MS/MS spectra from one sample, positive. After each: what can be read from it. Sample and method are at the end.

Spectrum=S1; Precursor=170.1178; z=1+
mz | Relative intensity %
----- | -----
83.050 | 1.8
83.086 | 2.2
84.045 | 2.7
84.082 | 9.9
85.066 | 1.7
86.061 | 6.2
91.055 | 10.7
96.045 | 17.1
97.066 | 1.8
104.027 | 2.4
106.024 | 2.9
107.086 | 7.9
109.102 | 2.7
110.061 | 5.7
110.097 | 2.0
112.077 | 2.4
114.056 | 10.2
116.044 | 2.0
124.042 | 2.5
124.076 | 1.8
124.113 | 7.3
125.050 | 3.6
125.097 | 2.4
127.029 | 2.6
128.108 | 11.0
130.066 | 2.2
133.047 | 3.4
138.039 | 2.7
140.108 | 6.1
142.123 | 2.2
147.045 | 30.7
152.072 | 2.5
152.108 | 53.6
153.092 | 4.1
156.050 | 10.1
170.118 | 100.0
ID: Losses from the precursor: H2O to 152.108, C2H2O to 128.108, CH2O2 to 124.113, C4H8 to 114.056. Best ion formula, uncertain: C9H16NO2+. This scan alone may not settle the call. Confidence 0.85. tR 2.7 min.

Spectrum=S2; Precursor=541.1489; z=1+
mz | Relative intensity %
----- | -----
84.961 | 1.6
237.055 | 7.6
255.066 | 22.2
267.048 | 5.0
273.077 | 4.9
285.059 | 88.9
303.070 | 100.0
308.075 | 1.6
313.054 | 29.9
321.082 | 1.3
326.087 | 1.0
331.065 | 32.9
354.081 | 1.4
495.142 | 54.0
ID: Formula candidates: C27H29N2O6S2+, score 0.20. tR 2.6 min.

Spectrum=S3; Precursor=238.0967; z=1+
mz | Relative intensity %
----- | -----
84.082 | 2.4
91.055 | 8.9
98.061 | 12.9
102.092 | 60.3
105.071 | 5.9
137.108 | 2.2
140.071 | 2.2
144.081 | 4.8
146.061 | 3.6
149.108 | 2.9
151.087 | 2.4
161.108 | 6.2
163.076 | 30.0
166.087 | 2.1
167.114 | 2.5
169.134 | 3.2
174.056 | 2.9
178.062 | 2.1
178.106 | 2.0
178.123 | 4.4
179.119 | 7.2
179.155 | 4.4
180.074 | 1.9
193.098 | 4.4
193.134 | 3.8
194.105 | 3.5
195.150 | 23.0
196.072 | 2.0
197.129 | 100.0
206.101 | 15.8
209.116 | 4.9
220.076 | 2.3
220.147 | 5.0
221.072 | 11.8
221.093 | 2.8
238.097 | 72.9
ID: Low-mass fragments fit 102.092 C5H12NO+, 98.061 C5H8NO+, 91.055 C7H7+. tR 2.7 min.

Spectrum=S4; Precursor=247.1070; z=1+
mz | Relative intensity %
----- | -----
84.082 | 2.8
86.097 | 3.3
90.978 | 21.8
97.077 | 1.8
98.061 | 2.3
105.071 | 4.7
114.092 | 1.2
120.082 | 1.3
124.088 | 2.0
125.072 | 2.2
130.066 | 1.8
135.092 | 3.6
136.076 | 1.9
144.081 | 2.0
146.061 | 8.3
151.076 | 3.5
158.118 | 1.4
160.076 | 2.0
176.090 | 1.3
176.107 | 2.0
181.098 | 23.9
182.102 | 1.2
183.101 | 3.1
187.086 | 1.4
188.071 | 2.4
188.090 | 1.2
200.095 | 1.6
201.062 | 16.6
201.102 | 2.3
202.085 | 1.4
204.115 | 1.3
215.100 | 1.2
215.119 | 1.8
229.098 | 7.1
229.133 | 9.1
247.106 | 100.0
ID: Losses from the precursor: H2O to 229.098. Ion formula C11H16N2NaO3+; adduct and structure open. Another ion of the same compound would help confirm this. tR 2.6 min.

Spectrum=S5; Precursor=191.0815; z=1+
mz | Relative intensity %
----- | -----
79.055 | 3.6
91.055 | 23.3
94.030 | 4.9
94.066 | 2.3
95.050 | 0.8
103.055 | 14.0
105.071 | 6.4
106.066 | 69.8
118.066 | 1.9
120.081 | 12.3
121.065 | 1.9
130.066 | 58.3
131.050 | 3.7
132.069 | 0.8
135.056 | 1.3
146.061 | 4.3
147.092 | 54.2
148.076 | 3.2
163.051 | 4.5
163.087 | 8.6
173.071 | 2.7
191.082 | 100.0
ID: Losses from the precursor: CO to 163.087, CO2 to 147.092. Fragments: 130.066 C9H8N+, 106.066 C7H8N+. Best ion formula, uncertain: C10H11N2O2+. Confidence 0.64. tR 2.9 min.
Candidates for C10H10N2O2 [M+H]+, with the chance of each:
  3-(2-phenylethyl)-4H-1,2,4-oxadiazol-5-one, O=c1[nH]c(CCc2ccccc2)no1 (11%)
  none of these (89%)

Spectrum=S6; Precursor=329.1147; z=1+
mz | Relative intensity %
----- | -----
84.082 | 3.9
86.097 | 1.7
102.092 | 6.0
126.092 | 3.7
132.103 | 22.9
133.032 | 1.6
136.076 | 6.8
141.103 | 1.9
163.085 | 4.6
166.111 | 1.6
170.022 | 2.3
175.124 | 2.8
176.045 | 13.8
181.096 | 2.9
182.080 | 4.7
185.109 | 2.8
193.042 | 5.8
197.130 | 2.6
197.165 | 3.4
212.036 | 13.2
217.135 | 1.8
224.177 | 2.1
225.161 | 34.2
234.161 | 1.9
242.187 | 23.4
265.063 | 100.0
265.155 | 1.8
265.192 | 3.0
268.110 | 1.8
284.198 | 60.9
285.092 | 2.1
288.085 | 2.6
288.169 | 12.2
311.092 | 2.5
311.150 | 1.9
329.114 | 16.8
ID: Low-mass fragments fit 136.076 C8H10NO+, 132.103 C6H14NO2+, 102.092 C5H12NO+. tR 2.8 min.

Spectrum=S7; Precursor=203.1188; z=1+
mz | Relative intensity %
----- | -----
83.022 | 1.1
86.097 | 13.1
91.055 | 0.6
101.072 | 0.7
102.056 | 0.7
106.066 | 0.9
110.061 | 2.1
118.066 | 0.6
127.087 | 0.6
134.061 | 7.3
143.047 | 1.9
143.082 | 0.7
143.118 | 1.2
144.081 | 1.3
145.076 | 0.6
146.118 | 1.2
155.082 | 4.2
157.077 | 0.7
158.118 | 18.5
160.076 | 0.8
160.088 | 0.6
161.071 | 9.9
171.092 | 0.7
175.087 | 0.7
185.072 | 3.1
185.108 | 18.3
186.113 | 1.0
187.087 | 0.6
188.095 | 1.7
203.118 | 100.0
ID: Losses from the precursor: H2O to 185.108, C3H6 to 161.071. Ion formula C12H15N2O+; adduct and structure open. tR 2.6 min.

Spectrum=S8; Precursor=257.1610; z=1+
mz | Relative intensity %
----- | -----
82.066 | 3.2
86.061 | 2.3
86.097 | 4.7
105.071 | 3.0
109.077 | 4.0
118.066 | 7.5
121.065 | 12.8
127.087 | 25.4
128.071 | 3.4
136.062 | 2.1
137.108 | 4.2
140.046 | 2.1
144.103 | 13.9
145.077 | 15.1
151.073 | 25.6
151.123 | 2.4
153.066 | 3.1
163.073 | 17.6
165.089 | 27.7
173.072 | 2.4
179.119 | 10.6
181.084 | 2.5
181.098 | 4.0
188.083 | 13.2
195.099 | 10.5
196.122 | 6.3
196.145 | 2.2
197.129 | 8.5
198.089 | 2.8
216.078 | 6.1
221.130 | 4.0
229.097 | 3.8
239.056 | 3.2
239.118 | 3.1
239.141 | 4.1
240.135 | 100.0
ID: Losses from the precursor: NH3 to 240.135. Low-mass fragments fit 144.103 C7H14NO2+, 127.087 C6H11N2O+. Formula candidates: C11H21N4O3+, score 0.84. Top candidate: [M+H]+ of C11H20N4O3. tR 2.7 min.

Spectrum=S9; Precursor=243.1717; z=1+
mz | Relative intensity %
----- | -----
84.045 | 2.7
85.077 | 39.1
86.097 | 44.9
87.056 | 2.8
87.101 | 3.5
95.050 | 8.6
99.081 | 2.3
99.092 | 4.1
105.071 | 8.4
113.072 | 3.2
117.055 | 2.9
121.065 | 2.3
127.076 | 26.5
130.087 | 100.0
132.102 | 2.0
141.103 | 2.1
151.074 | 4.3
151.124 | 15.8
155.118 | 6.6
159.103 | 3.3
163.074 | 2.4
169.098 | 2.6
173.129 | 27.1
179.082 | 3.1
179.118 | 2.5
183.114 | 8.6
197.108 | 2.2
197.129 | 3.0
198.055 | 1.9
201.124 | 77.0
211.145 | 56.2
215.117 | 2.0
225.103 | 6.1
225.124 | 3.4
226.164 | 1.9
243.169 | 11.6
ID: Losses from the precursor: CH4O to 211.145, C3H6 to 201.124. C12H23N2O3+; most likely C12H22N2O3 as [M+H]+. No structure assigned. Likely class: Carboxylic acids and derivatives. Confidence 0.71. tR 2.7 min.

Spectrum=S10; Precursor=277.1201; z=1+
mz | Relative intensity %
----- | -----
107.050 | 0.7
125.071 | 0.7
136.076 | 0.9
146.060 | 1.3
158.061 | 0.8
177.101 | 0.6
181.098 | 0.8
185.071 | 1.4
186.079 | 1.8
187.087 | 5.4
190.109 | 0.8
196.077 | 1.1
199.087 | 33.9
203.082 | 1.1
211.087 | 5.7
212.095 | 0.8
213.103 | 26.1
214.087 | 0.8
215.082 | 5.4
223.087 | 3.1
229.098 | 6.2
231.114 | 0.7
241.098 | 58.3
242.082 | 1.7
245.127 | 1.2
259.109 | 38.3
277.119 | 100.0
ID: Losses from the precursor: CH2O2 + H2O to 213.103. C14H17N2O4+; most likely C14H16N2O4 as [M+H]+. No structure assigned. Confidence 0.79. tR 2.6 min.

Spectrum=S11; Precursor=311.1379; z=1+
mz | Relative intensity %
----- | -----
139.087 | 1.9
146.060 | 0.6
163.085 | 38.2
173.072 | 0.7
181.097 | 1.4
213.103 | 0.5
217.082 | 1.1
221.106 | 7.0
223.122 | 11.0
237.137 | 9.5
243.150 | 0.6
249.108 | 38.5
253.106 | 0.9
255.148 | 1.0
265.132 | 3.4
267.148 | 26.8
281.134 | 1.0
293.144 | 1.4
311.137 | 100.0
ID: Losses from the precursor: CO2 to 267.148, C2H2O3 to 237.137. tR 2.8 min.

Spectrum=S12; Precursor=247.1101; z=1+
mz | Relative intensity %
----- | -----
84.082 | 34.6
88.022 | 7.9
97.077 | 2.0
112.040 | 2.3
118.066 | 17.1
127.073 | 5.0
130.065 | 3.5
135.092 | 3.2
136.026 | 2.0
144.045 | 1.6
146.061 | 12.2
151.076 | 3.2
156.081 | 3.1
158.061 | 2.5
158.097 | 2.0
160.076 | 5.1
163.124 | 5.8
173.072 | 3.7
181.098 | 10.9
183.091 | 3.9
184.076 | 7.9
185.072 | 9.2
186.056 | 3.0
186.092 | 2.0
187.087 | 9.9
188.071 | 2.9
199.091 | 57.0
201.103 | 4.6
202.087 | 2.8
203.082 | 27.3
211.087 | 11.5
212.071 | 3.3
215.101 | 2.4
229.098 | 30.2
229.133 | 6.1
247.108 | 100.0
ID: Low-mass fragments fit 135.092 C8H11N2+, 118.066 C8H8N+, 84.082 C5H10N+. Commonly read as 84.082 (lysine or pipecolate immonium), though other structures fit. tR 2.8 min.

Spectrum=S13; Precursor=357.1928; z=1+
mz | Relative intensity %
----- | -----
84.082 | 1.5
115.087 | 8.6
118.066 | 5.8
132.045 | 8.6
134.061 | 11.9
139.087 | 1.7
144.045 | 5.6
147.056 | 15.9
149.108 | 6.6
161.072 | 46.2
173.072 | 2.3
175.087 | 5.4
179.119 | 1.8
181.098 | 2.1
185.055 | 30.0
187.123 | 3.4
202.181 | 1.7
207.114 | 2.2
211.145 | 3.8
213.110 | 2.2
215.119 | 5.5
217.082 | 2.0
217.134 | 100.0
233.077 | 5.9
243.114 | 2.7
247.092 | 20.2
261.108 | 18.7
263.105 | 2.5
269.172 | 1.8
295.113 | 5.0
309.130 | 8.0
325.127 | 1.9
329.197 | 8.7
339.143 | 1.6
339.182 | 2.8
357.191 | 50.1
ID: Low-mass fragments fit 149.108 C9H13N2+, 118.066 C8H8N+, 115.087 C5H11N2O+. tR 2.7 min.

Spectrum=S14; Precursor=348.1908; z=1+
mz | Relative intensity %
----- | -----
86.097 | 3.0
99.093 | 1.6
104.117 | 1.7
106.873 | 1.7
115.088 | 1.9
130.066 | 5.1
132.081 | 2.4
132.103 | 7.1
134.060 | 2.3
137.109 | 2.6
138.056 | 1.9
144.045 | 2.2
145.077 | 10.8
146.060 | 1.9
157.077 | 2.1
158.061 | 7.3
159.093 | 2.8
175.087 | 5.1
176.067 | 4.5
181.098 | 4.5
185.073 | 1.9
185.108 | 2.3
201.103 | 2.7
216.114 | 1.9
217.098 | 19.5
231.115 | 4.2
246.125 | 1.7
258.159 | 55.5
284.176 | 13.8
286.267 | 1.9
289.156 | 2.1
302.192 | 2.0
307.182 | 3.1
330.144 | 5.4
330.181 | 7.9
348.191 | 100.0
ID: Losses from the precursor: H2O to 330.181, CH2O2 + H2O to 284.176. Low-mass fragments fit 145.077 C9H9N2+, 132.103 C6H14NO2+, 130.066 C9H8N+. tR 2.6 min.

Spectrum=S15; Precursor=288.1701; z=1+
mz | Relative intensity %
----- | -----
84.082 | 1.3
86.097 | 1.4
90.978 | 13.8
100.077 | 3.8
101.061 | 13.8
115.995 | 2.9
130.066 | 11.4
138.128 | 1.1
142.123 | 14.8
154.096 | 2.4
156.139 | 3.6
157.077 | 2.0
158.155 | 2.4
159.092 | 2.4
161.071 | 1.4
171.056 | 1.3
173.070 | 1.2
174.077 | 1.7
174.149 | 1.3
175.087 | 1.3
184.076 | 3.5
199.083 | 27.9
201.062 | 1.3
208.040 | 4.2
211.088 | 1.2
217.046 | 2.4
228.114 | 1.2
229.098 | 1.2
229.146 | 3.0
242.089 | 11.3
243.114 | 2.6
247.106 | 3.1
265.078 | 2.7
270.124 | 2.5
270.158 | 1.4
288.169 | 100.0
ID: Best ion formula, uncertain: C14H23N3NaO2+. Another ion of the same compound would help confirm this. tR 2.8 min.

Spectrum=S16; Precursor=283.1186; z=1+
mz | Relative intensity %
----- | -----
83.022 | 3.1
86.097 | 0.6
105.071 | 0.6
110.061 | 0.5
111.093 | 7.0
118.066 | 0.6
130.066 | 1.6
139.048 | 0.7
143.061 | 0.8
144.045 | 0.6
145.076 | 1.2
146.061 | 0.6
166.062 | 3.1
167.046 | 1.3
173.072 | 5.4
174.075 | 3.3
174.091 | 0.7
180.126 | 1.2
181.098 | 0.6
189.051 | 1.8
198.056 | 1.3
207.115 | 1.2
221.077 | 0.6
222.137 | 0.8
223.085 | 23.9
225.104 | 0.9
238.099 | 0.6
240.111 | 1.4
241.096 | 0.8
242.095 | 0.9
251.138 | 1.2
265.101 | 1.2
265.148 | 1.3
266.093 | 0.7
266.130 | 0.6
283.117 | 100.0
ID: Low-mass fragments fit 145.076 C9H9N2+, 130.066 C9H8N+, 111.093 C6H11N2+. tR 2.7 min.

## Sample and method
Listed for the study as a whole: Epicoccum, Bacillus
Mass spectrometer: Q Exactive
Preparation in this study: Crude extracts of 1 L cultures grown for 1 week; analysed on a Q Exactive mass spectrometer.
Sample: time: 1 week; material: crude extract of culture
Data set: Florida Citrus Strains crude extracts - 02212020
